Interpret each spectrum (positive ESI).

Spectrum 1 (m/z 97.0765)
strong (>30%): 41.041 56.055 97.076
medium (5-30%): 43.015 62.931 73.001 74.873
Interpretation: Tentative composition C5H9N2+. A better scan would help confirm this. Much of the strong signal is not assigned to this ion. Observed at 7.8 min.

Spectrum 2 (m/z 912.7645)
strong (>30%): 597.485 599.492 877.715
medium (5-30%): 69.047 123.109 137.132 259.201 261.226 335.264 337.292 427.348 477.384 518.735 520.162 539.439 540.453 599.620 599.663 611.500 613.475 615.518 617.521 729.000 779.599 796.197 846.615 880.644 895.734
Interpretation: Tentative composition C57H102NO7+. A better scan would help confirm this. (p = 0.77). Observed at 7.9 min.
Assigned peaks: 895.734 = C57H99O7+ | 615.518 = C36H71O7+ | 611.500 = C40H67O4+ | 599.492 = C38H65NO4+• | 597.485 = C39H65O4+ | 540.453 = C36H60O3+• | 137.132 = C10H17+

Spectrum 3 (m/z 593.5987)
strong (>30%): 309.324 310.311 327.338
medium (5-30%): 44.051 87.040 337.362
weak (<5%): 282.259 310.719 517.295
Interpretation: Tentatively CCCCCCCCCCCCCCCCCC(=O)NCCNC(=O)CCCCCCCCCCCCCCCCC or a related isomer (C38H76N2O2, [M+H]+). Likely class: Fatty Acyls. A better scan would help confirm this. (p = 0.61). Observed at 7.9 min.
Ranked candidates for C38H76N2O2 [M+H]+: 61% CCCCCCCCCCCCCCCCCC(=O)NCCNC(=O)CCCCCCCCCCCCCCCCC | 39% none of these
Assigned peaks: 310.311 = C20H40NO+

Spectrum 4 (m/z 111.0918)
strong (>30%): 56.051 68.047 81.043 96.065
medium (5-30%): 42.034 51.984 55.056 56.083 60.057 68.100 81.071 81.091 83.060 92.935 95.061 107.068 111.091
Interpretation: Composition C6H11N2+; not identified further. Observed at 7.9 min.

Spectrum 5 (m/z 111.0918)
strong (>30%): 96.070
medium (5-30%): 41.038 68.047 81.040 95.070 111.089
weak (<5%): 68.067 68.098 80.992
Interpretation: Tentative composition C6H11N2+. Much of the strong signal is not assigned to this ion. Observed at 8.0 min.

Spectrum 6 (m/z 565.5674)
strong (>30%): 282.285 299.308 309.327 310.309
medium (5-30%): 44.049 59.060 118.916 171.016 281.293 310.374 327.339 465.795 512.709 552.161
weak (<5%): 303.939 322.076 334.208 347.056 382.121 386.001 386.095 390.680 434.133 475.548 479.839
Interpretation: Composition C36H73N2O2+; not identified further. A better scan would help confirm this. Observed at 8.1 min.

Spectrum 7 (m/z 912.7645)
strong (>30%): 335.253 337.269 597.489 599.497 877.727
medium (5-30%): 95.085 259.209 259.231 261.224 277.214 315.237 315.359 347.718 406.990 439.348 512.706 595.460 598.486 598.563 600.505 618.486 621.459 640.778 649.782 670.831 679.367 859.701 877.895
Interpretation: Tentative composition C57H102NO7+. A better scan would help confirm this. Observed at 8.2 min.

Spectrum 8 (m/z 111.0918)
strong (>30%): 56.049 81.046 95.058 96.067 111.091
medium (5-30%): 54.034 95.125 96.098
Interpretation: Composition C6H11N2+; not identified further. Observed at 8.3 min.

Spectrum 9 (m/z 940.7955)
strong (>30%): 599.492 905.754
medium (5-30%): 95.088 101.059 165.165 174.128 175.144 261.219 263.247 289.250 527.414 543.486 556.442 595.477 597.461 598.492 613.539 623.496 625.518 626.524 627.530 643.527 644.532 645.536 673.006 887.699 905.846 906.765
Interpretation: Tentative composition C59H106NO7+. (p = 0.55). Observed at 8.4 min.
Assigned peaks: 906.765 = C59H102O6+• | 905.754 = C59H101O6+ | 643.527 = C41H71O5+ | 626.524 = C41H70O4+• | 625.518 = C41H69O4+ | 613.539 = C37H73O6+ | 599.492 = C38H65NO4+• | 595.477 = C35H65NO6+• | 174.128 = C12H16N+ | 101.059 = C5H9O2+

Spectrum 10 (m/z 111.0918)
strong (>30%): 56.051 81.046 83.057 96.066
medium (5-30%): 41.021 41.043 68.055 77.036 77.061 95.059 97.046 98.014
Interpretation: Composition C6H11N2+; not identified further. A better scan would help confirm this. Much of the strong signal is not assigned to this ion. Observed at 8.5 min.

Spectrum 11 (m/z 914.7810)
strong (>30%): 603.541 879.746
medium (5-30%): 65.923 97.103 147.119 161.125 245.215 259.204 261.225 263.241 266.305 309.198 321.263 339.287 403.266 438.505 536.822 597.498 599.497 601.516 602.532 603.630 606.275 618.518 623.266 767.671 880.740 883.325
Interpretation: Tentative composition C57H104NO7+. (p = 0.53). Observed at 8.6 min.
Assigned peaks: 880.740 = C56H98NO6+ | 767.671 = C54H87O2+ | 602.532 = C35H72NO6+ | 601.516 = C39H69O4+ | 403.266 = C21H39O7+ | 339.287 = C21H39O3+ | 321.263 = C17H37O5+ | 259.204 = C18H27O+

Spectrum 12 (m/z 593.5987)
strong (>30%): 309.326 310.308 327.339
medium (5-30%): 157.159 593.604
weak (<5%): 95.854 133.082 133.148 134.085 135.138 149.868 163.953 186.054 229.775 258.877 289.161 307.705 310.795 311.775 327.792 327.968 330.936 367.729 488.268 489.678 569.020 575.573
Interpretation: Composition C38H77N2O2+; not identified further. A better scan would help confirm this. Observed at 8.6 min.

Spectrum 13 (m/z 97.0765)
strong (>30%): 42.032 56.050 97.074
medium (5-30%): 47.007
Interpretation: Tentative composition C5H9N2+. (p = 0.74). Observed at 8.6 min.
Assigned peaks: 56.050 = C3H6N+

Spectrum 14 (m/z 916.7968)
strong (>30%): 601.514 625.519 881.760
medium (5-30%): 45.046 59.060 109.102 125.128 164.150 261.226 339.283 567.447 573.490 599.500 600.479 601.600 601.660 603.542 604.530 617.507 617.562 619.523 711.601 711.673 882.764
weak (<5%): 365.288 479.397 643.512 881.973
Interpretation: Tentative composition C57H106NO7+. Observed at 8.7 min.

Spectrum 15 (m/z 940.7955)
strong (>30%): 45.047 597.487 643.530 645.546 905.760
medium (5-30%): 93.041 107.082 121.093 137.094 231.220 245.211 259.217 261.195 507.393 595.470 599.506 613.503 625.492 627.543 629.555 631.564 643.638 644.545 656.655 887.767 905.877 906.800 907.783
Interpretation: Tentative composition C59H106NO7+. (p = 0.80). Observed at 8.7 min.
Ranked candidates for C59H102O7 [M+NH4]+: 15% CCCCCC=CCC=CCCCCCCCC(=O)OCC(CO)(COC(=O)CCCCCCCC=CCC=CCCCCC)COC(=O)CCCCCCCC=CCC=CCCCCC | 85% none of these
Assigned peaks: 905.760 = C59H101O6+ | 887.767 = C56H103O7+ | 656.655 = C41H86NO4+ | 645.546 = C41H73O5+ | 644.545 = C37H74NO7+ | 643.638 = C44H83O2+ | 643.530 = C41H71O5+ | 631.564 = C41H75O4+ | 625.492 = C36H67NO7+• | 613.503 = C36H69O7+ | 597.487 = C39H65O4+ | 595.470 = C39H63O4+ | 245.211 = C14H29O3+

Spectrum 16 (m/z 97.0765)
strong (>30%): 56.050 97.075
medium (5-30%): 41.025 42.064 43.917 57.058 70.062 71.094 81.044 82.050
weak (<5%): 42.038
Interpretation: Composition C5H9N2+; not identified further. A better scan would help confirm this. (p = 0.96). Observed at 8.8 min.
Assigned peaks: 81.044 = C4H5N2+ | 56.050 = C3H6N+

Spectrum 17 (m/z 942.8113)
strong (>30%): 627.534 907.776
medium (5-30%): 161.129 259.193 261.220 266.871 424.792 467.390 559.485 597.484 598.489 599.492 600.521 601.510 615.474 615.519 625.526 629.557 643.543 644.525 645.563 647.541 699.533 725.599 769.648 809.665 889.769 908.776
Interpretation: Tentative composition C59H108NO7+. (p = 0.58). Observed at 8.9 min.
Assigned peaks: 907.776 = C59H103O6+ | 889.769 = C55H103NO7+• | 645.563 = C38H77O7+ | 644.525 = C40H70NO5+ | 627.534 = C41H71O4+ | 615.519 = C36H71O7+ | 600.521 = C35H70NO6+ | 597.484 = C39H65O4+ | 261.220 = C18H29O+

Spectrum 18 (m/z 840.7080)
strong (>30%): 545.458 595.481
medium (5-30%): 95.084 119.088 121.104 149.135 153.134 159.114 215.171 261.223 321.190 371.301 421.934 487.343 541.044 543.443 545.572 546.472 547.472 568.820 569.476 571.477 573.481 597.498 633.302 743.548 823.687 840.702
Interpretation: Composition C53H94NO6+; not identified further. Observed at 9.0 min.

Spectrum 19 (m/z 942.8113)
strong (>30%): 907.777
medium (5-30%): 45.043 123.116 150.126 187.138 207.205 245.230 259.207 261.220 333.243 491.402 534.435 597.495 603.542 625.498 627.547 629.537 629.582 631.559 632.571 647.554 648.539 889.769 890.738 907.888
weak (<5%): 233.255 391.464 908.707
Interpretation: Tentative composition C59H108NO7+. (p = 0.58). Observed at 9.0 min.
Assigned peaks: 907.777 = C59H103O6+ | 889.769 = C55H103NO7+• | 629.582 = C42H77O3+ | 534.435 = C29H60NO7+ | 333.243 = C21H33O3+ | 261.220 = C18H29O+ | 123.116 = C9H15+

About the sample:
Organism or sample type: Arabidopsis thaliana
Genotype: transgenic line 133 (introduced gene)
Method: Q-TOF positive MS/MS
Data set: Metabolomics Workbench ST000320 - GNPS - Single treatment gene impact on Arabidopsis metabolites
Keywords: Metabolomics Workbench, ST000320, Metabolomics
